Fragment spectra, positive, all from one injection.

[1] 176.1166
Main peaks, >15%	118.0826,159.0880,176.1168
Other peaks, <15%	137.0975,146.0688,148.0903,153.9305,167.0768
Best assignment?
Best ion formula, uncertain: C10H14N3+. This scan alone may not settle the call. It comes off at 877 s.

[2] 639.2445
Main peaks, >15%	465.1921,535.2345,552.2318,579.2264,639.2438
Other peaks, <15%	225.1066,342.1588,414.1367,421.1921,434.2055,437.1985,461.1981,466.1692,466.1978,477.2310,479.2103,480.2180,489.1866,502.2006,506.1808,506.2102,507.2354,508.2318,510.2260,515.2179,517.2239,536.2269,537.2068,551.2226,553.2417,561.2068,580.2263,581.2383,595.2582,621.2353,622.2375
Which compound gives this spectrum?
Mass differences fit H2O to 621.2353, CO2 to 595.2582, C2H4O2 to 579.2264, C3H2O3 to 553.2417. Likely formula C35H34N4O8 ([M+H]+, ion C35H35N4O8+). Class: Tetrapyrroles and derivatives. This scan alone may not settle the call. (p = 0.89). It comes off at 510 s.

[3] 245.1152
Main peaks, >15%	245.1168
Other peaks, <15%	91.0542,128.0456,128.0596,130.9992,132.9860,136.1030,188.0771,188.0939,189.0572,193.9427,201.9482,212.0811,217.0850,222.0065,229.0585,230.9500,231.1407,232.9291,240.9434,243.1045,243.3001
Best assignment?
Mass differences fit C2H4 to 217.0850. Ion formula C15H17O3+; adduct and structure open. This scan alone may not settle the call. It comes off at 457 s.

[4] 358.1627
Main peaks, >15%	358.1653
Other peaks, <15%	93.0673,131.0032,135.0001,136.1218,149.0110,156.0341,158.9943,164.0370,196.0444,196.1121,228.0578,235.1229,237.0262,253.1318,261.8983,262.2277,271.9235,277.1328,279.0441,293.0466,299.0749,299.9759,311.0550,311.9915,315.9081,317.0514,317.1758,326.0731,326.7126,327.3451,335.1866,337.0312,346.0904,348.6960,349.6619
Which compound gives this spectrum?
Best ion formula, uncertain: C20H24NO5+. This scan alone may not settle the call. It comes off at 374 s.

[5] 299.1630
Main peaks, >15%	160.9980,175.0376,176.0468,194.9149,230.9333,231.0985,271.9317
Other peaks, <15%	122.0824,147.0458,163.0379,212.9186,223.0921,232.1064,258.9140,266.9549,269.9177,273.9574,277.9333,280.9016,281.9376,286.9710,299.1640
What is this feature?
Mass differences fit C5H8 to 231.0985. Likely formula C19H22O3 ([M+H]+, ion C19H23O3+). Much of the strong signal is not assigned to this ion. It comes off at 489 s.

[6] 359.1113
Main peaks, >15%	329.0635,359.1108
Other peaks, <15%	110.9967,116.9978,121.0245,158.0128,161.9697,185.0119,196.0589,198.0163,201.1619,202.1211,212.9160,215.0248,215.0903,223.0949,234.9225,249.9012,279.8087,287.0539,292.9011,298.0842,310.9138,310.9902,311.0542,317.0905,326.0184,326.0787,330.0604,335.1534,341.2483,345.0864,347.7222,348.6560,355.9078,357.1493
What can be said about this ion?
Best ion formula, uncertain: C19H19O7+. It comes off at 389 s.

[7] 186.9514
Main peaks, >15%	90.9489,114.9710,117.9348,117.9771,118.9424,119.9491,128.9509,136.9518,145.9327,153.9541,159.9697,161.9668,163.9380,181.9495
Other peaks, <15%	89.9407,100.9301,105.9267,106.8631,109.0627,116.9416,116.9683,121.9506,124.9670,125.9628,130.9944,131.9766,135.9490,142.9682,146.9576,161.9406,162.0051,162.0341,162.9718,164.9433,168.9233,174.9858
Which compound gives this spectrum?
Likely inorganic or metal-containing ion. (p = 0.80). It comes off at 899 s.

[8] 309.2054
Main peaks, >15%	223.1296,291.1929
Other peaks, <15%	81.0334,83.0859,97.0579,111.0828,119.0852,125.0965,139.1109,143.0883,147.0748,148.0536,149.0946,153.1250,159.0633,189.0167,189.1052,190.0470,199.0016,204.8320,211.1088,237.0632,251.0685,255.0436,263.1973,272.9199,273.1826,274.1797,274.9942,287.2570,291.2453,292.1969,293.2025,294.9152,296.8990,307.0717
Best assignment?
Mass differences fit H2O to 291.1929, 2 H2O to 273.1826. Likely formula C18H28O4 ([M+H]+, ion C18H29O4+). This scan alone may not settle the call. (p = 0.74). It comes off at 386 s.

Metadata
Organism: Citrus sinensis
Acquired on: maXis 4G
Preparation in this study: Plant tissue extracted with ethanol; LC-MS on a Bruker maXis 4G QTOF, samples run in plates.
Genotype: rootstock: Swingle
Hlb disease rating: 3
Strain: Valencia
Material: Budwood
Data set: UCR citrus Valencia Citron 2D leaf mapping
